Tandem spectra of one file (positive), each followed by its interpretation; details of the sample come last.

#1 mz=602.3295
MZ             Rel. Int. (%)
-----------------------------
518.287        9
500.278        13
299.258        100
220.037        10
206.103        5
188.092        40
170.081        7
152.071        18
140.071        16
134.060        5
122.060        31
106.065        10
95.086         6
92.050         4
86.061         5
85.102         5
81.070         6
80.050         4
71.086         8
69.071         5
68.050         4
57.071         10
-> By mass alone: 152.071 C8H10NO2+, 140.071 C7H10NO2+, 122.060 C7H8NO+, 106.065 C7H8N+, 95.086 C7H11+, 86.061 C4H8NO+, 81.070 C6H9+, 71.086 C5H11+. Candidate ion formulas, none certain: C26H53NO12P+ (score 0.41, explains 95%); C31H49NNaO9+ (score 0.10, explains 95%). Retention 5.1 min.

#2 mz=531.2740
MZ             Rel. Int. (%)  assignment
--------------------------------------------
303.323        14
221.006        5
133.065        11             C9H9O+
119.086        100            C9H11+
107.950        5
-> Tentative composition C33H39O6+. Confidence 0.51. Retention 5.2 min.

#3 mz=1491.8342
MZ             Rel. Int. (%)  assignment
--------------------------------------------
1491.833       100            C74H115N12O20+ precursor
1473.828       18             C74H113N12O19+ (H2O lost)
1463.829       18
1392.766       12             C69H106N11O19+ (C5H9NO lost)
1094.548       14
1077.531       7
980.472        19
952.473        6
509.239        9
389.184        11
326.151        7              C18H20N3O3+
264.134        6              C13H18N3O3+
247.109        8              C13H15N2O3+
246.125        7              C13H16N3O2+
243.113        10             C14H15N2O2+
235.145        12             C13H19N2O2+
226.119        42             C10H16N3O3+
198.124        8              C9H16N3O2+
169.134        9              C9H17N2O+
136.075        29             C8H10NO+
124.113        9              C8H14N+
115.087        39             C5H11N2O+
-> Likely formula C74H114N12O20 ([M+H]+, ion C74H115N12O20+). Likely class: Peptidomimetics. Confidence 0.94. Retention 5.1 min.
Chance of each structure for C74H114N12O20 [M+H]+: SNA-60-367-8, CCCCCCCCCCCCCCC(O)CC(=O)NC(CCC(=O)O)C(=O)NC(CCCN)C(=O)NC1Cc2ccc(cc2)OC(=O)C(C(C)C)NC(=O)C(Cc2ccc(O)cc2)NC(=O)C(CCC(N)=O)NC(=O)C2CCCN2C(=O)C(C(C)C)NC(=O)C(CCC(=O)O)NC(=O)C(C(C)O)NC1=O: 0.14; Plipastatin B 1, CCCCCCCCCCCCCC(O)CC(=O)NC(CCC(=O)O)C(=O)NC(CCCN)C(=O)NC1Cc2ccc(cc2)OC(=O)C(C(C)CC)NC(=O)C(Cc2ccc(O)cc2)NC(=O)C(CCC(N)=O)NC(=O)C2CCCN2C(=O)C(C(C)C)NC(=O)C(CCC(=O)O)NC(=O)C(C(C)O)NC1=O: 0.04; none of these: 0.82

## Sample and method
Organisms in the study include: Botrytis cinerea, Bacillus subtilis
MS platform: Q Exactive HF
Method: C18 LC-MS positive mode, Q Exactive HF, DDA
Project: Botrytis-Bacillus - Interaction
Keywords: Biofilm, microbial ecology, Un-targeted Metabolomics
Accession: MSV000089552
